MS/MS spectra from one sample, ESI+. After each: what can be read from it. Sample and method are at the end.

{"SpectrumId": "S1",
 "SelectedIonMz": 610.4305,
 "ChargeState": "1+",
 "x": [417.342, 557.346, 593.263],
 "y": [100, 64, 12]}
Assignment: Composition C34H60NO8+; not identified further. A better scan would help confirm this. Elutes at 572 s.

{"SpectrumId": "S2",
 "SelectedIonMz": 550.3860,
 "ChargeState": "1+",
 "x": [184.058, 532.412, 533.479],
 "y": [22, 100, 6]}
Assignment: Best ion formula, uncertain: C28H57NO7P+. A better scan would help confirm this. Some main peaks are unassigned, so the spectrum may be mixed. Elutes at 573 s.

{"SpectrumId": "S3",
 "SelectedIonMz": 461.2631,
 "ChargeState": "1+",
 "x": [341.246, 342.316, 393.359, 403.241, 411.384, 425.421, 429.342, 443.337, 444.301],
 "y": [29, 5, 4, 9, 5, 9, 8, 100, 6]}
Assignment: Composition C21H43NaO7P+; not identified further. A better scan would help confirm this. Some main peaks are unassigned, so the spectrum may be mixed. Elutes at 574 s.

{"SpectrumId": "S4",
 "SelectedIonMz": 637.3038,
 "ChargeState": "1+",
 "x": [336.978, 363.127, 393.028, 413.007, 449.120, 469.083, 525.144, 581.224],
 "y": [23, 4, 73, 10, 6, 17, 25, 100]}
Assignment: Best ion formula, uncertain: C33H51O8P2+. A better scan would help confirm this. Elutes at 580 s.

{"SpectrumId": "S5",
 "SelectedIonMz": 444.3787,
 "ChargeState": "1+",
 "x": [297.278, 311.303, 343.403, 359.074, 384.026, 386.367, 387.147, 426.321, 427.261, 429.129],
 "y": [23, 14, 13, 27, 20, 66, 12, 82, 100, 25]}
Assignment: Likely siloxane background ion. A better scan would help confirm this. Estimated probability 0.93. Elutes at 583 s.

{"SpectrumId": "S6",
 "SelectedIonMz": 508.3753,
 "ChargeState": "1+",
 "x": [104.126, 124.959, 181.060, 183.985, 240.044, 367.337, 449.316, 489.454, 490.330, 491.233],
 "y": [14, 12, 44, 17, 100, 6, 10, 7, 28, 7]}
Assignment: Best ion formula, uncertain: C26H55NO6P+. Elutes at 598 s.

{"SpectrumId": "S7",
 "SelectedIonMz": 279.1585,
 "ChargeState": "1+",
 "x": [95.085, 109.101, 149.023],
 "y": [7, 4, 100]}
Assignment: Tentatively Dibutyl phthalate, CCCCOC(=O)c1ccccc1C(=O)OCCCC or a related isomer (C16H22O4, [M+H]+). Class: Benzene and substituted derivatives. Estimated probability 0.51. Elutes at 599 s.
Assigned peaks: m/z 149.023 C8H5O3+ (C8H18O lost); m/z 109.101 C8H13+ (C8H10O4 lost); m/z 95.085 C7H11+ (C9H12O4 lost)
Possible structures for C16H22O4 [M+H]+ (probability): Dibutyl phthalate, CCCCOC(=O)c1ccccc1C(=O)OCCCC (51%); Diisobutyl phthalate, CC(C)COC(=O)c1ccccc1C(=O)OCC(C)C (7%); MEHP, CCCCC(CC)COC(=O)c1ccccc1C(=O)O (5%); other (37%)

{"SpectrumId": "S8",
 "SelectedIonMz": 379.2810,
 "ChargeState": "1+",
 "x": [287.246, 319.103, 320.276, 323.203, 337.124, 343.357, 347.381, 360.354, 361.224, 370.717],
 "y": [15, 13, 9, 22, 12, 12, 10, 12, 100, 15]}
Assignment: Composition C21H40NaO4+; not identified further. Another ion of the same compound would help confirm this. Elutes at 600 s.

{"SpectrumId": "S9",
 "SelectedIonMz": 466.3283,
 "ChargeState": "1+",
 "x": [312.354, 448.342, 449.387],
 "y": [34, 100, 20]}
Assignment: Composition C23H49NO6P+; not identified further. A better scan would help confirm this. Some main peaks are unassigned, so the spectrum may be mixed. Elutes at 606 s.

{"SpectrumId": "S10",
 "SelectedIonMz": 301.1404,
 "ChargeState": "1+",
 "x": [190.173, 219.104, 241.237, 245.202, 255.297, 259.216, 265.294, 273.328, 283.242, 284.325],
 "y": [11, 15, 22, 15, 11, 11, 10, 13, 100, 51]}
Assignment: Best ion formula, uncertain: C16H22NaO4+. A better scan would help confirm this. Some main peaks are unassigned, so the spectrum may be mixed. Elutes at 607 s.

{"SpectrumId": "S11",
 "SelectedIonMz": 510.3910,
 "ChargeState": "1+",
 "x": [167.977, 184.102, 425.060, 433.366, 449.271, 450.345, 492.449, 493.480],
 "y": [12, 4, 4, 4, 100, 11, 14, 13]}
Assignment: Composition C26H57NO6P+; not identified further. A better scan would help confirm this. Some main peaks are unassigned, so the spectrum may be mixed. Elutes at 614 s.

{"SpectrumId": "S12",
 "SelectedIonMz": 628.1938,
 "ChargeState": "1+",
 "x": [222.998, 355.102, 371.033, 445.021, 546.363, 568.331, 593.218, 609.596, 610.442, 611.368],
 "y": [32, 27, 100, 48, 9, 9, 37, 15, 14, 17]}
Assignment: Likely siloxane background ion. A better scan would help confirm this. Estimated probability 0.93. Elutes at 614 s.

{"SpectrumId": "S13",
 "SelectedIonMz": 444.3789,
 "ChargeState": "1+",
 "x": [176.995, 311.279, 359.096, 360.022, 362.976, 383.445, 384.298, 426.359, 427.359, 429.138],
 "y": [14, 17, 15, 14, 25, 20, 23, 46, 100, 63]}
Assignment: Likely siloxane background ion. A better scan would help confirm this. Estimated probability 0.93. Elutes at 615 s.

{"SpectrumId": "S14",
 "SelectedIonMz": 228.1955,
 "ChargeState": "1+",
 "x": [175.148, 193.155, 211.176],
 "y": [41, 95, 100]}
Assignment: Best ion formula, uncertain: C13H26NO2+. Elutes at 622 s.

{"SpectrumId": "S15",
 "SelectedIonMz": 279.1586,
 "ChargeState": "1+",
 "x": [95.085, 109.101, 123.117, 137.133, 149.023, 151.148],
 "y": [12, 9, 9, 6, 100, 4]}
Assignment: Tentatively Dibutyl phthalate, CCCCOC(=O)c1ccccc1C(=O)OCCCC or a related isomer (C16H22O4, [M+H]+). Class: Benzene and substituted derivatives. Estimated probability 0.50. Elutes at 628 s.
Assigned peaks: m/z 151.148 C11H19+ (C5H4O4 lost); m/z 149.023 C8H5O3+ (C8H18O lost); m/z 137.133 C10H17+ (C6H6O4 lost); m/z 123.117 C9H15+ (C7H8O4 lost); m/z 109.101 C8H13+ (C8H10O4 lost); m/z 95.085 C7H11+ (C9H12O4 lost)
Possible structures for C16H22O4 [M+H]+ (probability): Dibutyl phthalate, CCCCOC(=O)c1ccccc1C(=O)OCCCC (50%); Diisobutyl phthalate, CC(C)COC(=O)c1ccccc1C(=O)OCC(C)C (7%); MEHP, CCCCC(CC)COC(=O)c1ccccc1C(=O)O (5%); other (38%)

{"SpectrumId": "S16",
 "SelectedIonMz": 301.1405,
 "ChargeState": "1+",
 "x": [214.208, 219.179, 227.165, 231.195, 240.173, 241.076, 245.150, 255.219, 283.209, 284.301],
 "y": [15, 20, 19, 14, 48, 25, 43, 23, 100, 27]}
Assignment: Best ion formula, uncertain: C16H22NaO4+. A better scan would help confirm this. Some main peaks are unassigned, so the spectrum may be mixed. Elutes at 637 s.

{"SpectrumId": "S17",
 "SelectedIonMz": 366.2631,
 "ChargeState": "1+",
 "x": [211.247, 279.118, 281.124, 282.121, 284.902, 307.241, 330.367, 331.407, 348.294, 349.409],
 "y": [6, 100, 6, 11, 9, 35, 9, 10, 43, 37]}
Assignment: Best ion formula, uncertain: C21H36NO4+. Some main peaks are unassigned, so the spectrum may be mixed. Elutes at 653 s.

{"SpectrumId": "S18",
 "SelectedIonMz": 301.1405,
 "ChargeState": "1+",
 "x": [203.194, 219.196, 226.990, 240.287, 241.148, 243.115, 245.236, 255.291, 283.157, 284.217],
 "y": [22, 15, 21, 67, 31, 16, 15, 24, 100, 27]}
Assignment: Best ion formula, uncertain: C16H22NaO4+. A better scan would help confirm this. Some main peaks are unassigned, so the spectrum may be mixed. Elutes at 658 s.

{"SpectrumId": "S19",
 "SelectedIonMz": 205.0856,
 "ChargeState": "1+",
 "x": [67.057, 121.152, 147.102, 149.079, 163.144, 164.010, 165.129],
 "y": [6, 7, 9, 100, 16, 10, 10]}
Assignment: Best ion formula, uncertain: C12H13O3+. A better scan would help confirm this. Some main peaks are unassigned, so the spectrum may be mixed. Elutes at 664 s.

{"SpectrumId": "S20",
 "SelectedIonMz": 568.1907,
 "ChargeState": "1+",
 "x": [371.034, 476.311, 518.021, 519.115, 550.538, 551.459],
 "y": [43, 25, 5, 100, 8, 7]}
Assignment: Likely siloxane background ion. A better scan would help confirm this. Estimated probability 0.93. Elutes at 674 s.

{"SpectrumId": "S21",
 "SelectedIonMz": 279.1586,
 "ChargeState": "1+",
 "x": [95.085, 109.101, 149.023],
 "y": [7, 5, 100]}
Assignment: Tentatively Dibutyl phthalate, CCCCOC(=O)c1ccccc1C(=O)OCCCC or a related isomer (C16H22O4, [M+H]+). Class: Benzene and substituted derivatives. Estimated probability 0.51. Elutes at 678 s.
Assigned peaks: m/z 149.023 C8H5O3+ (C8H18O lost); m/z 109.101 C8H13+ (C8H10O4 lost); m/z 95.085 C7H11+ (C9H12O4 lost)
Possible structures for C16H22O4 [M+H]+ (probability): Dibutyl phthalate, CCCCOC(=O)c1ccccc1C(=O)OCCCC (51%); Diisobutyl phthalate, CC(C)COC(=O)c1ccccc1C(=O)OCC(C)C (7%); MEHP, CCCCC(CC)COC(=O)c1ccccc1C(=O)O (5%); other (37%)

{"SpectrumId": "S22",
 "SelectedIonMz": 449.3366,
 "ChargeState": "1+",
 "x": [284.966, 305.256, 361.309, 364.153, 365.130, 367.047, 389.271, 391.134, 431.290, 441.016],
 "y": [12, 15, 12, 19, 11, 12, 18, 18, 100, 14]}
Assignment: Best ion formula, uncertain: C26H45N2O4+. A better scan would help confirm this. Some main peaks are unassigned, so the spectrum may be mixed. Elutes at 684 s.

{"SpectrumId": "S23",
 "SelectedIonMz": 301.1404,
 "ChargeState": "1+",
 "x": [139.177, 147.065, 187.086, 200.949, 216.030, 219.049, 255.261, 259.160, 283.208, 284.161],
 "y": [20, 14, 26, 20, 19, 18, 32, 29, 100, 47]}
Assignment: Composition C16H22NaO4+; not identified further. Another ion of the same compound would help confirm this. Some main peaks are unassigned, so the spectrum may be mixed. Elutes at 692 s.

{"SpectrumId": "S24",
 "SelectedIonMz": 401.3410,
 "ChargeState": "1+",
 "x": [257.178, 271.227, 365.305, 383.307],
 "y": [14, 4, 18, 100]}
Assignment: Composition C27H45O2+; not identified further. A better scan would help confirm this. Some main peaks are unassigned, so the spectrum may be mixed. Elutes at 697 s.

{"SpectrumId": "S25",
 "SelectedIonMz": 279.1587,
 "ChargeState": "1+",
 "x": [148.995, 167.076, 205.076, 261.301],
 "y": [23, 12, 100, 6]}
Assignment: Composition C16H23O4+; not identified further. A better scan would help confirm this. Some main peaks are unassigned, so the spectrum may be mixed. Elutes at 698 s.

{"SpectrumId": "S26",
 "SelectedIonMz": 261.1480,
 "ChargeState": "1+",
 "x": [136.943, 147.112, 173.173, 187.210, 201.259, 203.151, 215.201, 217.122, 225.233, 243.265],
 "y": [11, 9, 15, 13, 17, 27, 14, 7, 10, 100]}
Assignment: Composition C16H21O3+; not identified further. A better scan would help confirm this. Some main peaks are unassigned, so the spectrum may be mixed. Elutes at 711 s.

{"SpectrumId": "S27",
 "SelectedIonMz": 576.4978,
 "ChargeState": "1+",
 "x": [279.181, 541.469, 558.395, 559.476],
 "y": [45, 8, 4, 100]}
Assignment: Composition C36H66NO4+; not identified further. A better scan would help confirm this. Elutes at 712 s.

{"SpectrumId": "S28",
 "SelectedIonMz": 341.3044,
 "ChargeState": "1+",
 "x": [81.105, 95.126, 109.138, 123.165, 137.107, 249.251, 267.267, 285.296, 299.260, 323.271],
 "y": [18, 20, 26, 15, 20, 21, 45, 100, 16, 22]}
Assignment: Best ion formula, uncertain: C21H41O3+. Some main peaks are unassigned, so the spectrum may be mixed. Elutes at 717 s.

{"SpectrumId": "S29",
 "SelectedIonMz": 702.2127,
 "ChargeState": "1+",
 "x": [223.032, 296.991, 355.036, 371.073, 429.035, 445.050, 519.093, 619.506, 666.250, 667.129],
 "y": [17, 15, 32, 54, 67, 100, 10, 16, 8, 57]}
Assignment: Likely siloxane background ion. A better scan would help confirm this. Estimated probability 0.93. Elutes at 719 s.

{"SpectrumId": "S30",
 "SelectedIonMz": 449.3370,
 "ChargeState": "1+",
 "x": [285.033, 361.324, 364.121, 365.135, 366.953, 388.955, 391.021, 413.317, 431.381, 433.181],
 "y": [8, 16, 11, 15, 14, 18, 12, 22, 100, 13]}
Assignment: Best ion formula, uncertain: C26H45N2O4+. A better scan would help confirm this. Some main peaks are unassigned, so the spectrum may be mixed. Elutes at 734 s.

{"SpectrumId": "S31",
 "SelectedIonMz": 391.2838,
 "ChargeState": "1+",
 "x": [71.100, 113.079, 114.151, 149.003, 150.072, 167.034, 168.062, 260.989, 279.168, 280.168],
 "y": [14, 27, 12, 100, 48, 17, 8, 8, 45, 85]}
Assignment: Best ion formula, uncertain: C24H39O4+. Some main peaks are unassigned, so the spectrum may be mixed. Elutes at 735 s.

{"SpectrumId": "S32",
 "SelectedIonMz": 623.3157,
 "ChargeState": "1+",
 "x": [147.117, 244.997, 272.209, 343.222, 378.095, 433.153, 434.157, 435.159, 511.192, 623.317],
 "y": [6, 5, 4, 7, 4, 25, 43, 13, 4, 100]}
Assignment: Best ion formula, uncertain: C33H51O7P2+. What was isolated is the M+2 isotope of that ion. Elutes at 742 s.

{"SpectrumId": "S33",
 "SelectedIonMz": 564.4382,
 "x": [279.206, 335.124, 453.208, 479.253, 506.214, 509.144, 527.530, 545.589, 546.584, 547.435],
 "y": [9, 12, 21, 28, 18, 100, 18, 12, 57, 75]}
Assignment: Composition C30H63NO6P+; not identified further. A better scan would help confirm this. Some main peaks are unassigned, so the spectrum may be mixed. Elutes at 745 s.

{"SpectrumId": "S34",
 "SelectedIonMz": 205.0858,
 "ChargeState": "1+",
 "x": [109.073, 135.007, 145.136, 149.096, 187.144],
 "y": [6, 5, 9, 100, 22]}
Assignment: Best ion formula, uncertain: C12H13O3+. Estimated probability 0.72. Elutes at 747 s.
Assigned peaks: m/z 149.096 C10H13O+ (C2O2 lost)
Possible structures for C12H12O3 [M+H]+ (probability): 4-ethyl-7-methoxycoumarin, CCc1cc(=O)oc2cc(OC)ccc12 (27%); other (73%)

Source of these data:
Acquired on: LTQ Velos ETD
Study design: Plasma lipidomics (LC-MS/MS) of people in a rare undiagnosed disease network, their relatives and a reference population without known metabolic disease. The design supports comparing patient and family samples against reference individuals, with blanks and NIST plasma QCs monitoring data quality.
Method: LC-MS/MS lipidomics positive mode
Run type: pooled QC
Data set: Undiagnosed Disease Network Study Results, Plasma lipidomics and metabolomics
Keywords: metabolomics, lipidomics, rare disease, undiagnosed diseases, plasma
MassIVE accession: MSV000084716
